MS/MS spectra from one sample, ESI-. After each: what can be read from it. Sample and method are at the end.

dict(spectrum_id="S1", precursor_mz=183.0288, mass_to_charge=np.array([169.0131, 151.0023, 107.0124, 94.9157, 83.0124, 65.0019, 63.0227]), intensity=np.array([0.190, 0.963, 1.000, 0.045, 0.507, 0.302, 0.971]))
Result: C8H7O5-; most likely C8H8O5 as [M-H]-. No structure assigned.

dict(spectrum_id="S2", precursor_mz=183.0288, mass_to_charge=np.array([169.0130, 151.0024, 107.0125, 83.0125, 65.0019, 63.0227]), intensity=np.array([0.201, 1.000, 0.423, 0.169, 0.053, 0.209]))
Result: C8H7O5-; most likely C8H8O5 as [M-H]-. No structure assigned.

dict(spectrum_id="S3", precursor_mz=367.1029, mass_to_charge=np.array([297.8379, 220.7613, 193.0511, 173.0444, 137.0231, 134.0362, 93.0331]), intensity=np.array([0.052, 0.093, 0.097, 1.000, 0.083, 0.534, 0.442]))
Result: Tentatively 4-Feruloylquinic acid, COc1cc(C=CC(=O)OC2C(O)CC(O)(C(=O)O)CC2O)ccc1O (C17H20O9, [M-H]-).
